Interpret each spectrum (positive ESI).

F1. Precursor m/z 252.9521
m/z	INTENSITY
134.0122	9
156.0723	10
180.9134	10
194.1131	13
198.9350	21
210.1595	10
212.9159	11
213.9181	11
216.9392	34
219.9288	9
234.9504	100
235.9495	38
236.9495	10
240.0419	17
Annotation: Likely inorganic or metal-containing ion. This scan alone may not settle the call. tR 2.0 min.

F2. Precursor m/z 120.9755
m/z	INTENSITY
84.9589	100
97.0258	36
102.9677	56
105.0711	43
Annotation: Likely inorganic or metal-containing ion. This scan alone may not settle the call. tR 2.1 min.

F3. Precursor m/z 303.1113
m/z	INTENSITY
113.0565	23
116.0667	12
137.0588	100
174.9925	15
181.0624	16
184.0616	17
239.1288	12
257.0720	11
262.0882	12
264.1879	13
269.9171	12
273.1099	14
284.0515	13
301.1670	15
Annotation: Not annotated. tR 2.2 min.

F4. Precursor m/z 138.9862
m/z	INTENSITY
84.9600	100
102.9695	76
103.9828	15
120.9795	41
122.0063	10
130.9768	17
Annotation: Likely inorganic or metal-containing ion. This scan alone may not settle the call. tR 2.4 min.

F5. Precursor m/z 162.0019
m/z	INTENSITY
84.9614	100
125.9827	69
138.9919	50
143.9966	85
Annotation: Likely inorganic or metal-containing ion. tR 2.4 min.

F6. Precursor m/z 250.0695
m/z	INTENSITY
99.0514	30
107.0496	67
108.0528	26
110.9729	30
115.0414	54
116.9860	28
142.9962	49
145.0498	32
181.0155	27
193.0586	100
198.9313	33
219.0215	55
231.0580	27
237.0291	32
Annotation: Fragments with one fitting formula: 142.9962 C5H3O5+. tR 2.5 min.

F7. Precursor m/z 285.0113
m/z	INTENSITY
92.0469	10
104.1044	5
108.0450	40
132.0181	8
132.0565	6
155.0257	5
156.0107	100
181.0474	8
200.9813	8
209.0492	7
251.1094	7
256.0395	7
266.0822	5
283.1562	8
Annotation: Ranked ion formulas (unconfirmed): C9H9N4O3S2+, score 0.24. tR 2.7 min.

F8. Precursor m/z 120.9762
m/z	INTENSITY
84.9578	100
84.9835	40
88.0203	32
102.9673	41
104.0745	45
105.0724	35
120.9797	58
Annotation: Likely inorganic or metal-containing ion. This scan alone may not settle the call. tR 2.8 min.

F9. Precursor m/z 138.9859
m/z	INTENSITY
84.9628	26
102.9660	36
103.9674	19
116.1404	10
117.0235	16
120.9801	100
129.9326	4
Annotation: Likely inorganic or metal-containing ion. This scan alone may not settle the call. tR 2.8 min.

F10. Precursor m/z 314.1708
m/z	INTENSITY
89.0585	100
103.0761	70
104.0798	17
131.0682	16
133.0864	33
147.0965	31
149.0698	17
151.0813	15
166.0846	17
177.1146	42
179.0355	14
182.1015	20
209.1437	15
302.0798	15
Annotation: Fragments with one fitting formula: 89.0585 C4H9O2+. Ranked ion formulas (unconfirmed): C14H24N3O5+, score 0.42. tR 3.2 min.

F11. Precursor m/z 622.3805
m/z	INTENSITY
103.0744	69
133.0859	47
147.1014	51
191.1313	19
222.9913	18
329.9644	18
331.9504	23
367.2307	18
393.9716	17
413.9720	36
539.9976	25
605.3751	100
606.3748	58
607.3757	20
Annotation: Tentative composition C30H56NO12+. tR 3.2 min.

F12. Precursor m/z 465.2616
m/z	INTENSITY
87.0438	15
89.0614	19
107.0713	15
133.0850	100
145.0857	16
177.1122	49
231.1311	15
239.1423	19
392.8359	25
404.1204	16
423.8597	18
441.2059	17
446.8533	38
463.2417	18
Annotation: Fragments with one fitting formula: 89.0614 C4H9O2+, 87.0438 C4H7O2+. tR 3.3 min.

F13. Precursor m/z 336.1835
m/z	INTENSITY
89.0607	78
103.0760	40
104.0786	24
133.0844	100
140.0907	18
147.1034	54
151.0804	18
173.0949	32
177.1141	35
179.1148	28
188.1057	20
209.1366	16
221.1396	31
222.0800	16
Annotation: Fragments with one fitting formula: 89.0607 C4H9O2+. Ranked ion formulas (unconfirmed): C15H30NO5S+, score 0.20. tR 3.3 min.

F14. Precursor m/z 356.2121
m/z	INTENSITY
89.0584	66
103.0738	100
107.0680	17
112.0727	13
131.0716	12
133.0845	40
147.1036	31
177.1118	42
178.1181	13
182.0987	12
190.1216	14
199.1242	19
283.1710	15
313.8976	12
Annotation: Fragments with one fitting formula: 89.0584 C4H9O2+. tR 3.3 min.

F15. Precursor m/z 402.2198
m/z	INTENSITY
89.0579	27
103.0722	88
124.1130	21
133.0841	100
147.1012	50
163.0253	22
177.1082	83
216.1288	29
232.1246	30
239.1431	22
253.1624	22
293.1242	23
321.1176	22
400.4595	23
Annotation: Fragments with one fitting formula: 124.1130 C8H14N+, 89.0579 C4H9O2+. tR 3.5 min.

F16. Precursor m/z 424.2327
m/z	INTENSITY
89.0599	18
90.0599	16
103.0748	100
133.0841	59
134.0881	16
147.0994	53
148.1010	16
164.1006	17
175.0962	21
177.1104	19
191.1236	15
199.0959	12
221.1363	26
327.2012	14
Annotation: Fragments with one fitting formula: 89.0599 C4H9O2+. tR 3.5 min.

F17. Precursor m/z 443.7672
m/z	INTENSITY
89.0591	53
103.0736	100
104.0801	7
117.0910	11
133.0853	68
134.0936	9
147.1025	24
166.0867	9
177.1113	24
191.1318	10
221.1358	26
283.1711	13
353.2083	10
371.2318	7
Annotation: Fragments with one fitting formula: 104.0801 C3H10N3O+, 89.0591 C4H9O2+. tR 3.5 min.

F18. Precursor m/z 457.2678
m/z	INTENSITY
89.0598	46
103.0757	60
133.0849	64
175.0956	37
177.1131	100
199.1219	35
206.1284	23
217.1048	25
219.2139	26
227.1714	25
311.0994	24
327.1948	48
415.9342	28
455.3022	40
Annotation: Tentative composition C20H41O11+. This scan alone may not settle the call. tR 3.6 min.

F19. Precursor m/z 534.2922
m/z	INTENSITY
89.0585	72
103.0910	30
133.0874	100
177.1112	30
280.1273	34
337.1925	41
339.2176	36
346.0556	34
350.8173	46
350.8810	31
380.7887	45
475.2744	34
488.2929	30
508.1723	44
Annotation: Tentative composition C25H44NO11+. tR 3.7 min.
Peaks:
  339.2176: C19H31O5+
  177.1112: C8H17O4+
  133.0874: C6H13O3+
  89.0585: C4H9O2+

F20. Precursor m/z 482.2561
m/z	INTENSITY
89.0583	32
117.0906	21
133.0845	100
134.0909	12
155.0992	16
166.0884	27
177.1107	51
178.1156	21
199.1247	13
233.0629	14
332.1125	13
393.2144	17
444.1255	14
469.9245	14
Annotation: Tentative composition C19H41NNaO11+. This ion alone may not settle the call. tR 3.7 min.
Peaks:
  233.0629: C7H14NaO7+
  177.1107: C8H17O4+
  166.0884: C9H12NO2+
  133.0845: C6H13O3+
  117.0906: C6H13O2+
  89.0583: C4H9O2+

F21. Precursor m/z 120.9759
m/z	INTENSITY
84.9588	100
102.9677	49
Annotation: Likely inorganic or metal-containing ion. This scan alone may not settle the call. tR 3.9 min.

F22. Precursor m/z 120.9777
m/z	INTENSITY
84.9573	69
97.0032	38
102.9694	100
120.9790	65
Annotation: Likely inorganic or metal-containing ion. This scan alone may not settle the call. tR 4.0 min.

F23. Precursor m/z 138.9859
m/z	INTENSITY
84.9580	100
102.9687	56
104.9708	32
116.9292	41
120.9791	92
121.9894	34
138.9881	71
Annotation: Likely inorganic or metal-containing ion. This scan alone may not settle the call. tR 4.2 min.

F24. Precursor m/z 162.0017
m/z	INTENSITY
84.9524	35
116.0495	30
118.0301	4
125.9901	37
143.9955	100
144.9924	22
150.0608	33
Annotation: Likely inorganic or metal-containing ion. This scan alone may not settle the call. tR 4.3 min.

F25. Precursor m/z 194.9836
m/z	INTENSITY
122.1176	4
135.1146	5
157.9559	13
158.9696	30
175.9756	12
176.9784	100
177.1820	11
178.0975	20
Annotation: Likely inorganic or metal-containing ion. This scan alone may not settle the call. tR 4.3 min.

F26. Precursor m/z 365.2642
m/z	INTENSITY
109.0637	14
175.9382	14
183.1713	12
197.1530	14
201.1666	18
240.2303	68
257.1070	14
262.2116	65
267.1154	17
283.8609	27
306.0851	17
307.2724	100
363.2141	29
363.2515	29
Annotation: Tentative composition C20H38NaO4+. This spectrum alone may not be enough to confirm it. tR 4.6 min.

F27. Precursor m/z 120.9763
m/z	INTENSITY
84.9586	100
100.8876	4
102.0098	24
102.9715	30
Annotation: Likely inorganic or metal-containing ion. This scan alone may not settle the call. tR 4.8 min.

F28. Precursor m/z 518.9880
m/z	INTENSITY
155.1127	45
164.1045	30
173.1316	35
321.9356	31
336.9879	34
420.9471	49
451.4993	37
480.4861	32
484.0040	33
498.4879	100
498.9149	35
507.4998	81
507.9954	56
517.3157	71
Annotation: No annotation. tR 5.0 min.

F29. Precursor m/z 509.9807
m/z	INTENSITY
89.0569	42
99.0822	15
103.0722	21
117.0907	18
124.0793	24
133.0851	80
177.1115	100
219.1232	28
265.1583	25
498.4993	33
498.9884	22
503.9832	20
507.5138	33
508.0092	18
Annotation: Fragments with one fitting formula: 99.0822 C6H11O+. tR 5.1 min.

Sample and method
Organism: Homo sapiens
MS platform: maXis
Sample metadata: method: C18 reverse phase, ESI positive, maXis; extract: ethanol-water 1:1; clinical group: healthy; material: facial skin swab
Study: Shiseido skin samples
MassIVE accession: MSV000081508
